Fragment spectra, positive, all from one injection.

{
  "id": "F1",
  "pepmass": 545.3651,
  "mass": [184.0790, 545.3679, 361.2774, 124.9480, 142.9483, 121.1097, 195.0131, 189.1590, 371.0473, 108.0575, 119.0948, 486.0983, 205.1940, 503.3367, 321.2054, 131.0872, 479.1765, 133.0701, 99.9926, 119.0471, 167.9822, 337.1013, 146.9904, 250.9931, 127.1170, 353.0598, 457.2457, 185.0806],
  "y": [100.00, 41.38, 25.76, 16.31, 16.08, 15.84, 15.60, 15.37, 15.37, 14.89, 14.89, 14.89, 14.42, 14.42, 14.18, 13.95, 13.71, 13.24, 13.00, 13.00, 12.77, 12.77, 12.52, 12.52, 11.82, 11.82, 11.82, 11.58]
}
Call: Tentative composition C26H55N2NaO6P+. Another ion of the same compound would help confirm this. RT 6.5 min.

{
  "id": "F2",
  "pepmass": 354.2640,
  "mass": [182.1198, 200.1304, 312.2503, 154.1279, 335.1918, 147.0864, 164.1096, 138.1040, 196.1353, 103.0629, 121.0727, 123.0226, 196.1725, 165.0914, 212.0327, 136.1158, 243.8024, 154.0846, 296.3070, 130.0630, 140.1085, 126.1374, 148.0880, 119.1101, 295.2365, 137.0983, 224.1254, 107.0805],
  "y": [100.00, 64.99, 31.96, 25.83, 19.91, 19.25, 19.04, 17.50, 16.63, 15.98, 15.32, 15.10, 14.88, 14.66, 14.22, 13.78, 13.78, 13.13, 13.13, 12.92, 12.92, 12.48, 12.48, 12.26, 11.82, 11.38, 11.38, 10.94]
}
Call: Tentative composition C20H36NO4+. Some main peaks are unassigned, so the spectrum may be mixed. RT 7.0 min.

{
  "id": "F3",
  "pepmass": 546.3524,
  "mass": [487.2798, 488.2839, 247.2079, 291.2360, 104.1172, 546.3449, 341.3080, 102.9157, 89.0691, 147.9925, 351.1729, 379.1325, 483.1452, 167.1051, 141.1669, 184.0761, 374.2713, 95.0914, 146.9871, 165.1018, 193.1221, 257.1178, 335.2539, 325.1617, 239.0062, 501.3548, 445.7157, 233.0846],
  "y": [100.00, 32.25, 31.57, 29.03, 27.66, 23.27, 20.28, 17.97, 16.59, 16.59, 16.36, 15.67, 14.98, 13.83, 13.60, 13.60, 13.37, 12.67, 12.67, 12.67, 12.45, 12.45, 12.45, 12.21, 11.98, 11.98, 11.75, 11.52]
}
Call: Precursor loses C3H9N to 487.2798. Peaks explained: 487.2798 C23H45NaO7P+, 374.2713 C23H36NO3+, 335.2539 C19H36NaO3+, 193.1221 C12H17O2+, 184.0761 C12H10NO+, 167.1051 C8H16NaO2+. A weak lead: LPC 18:0 or its isomer PC O-18:0, C26H54NO7P, [M+Na]+. RT 7.5 min.

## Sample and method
Organism or sample type: Mus musculus
Instrument: maXis
Preparation in this study: Tissue and swab extracts in ethanol-water (9:1) or methanol-water (1:1) with sulfa drug internal standards; reverse phase C18 LC-MS, ESI positive, maXis impact HD QTOF.
Sex: female
Method: extraction ethanol-water (9:1); C18 positive ESI
Health: healthy
Extract: ethanol-water (9:1)
Genotype: germ free
Data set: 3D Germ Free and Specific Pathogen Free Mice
Keywords: mouse
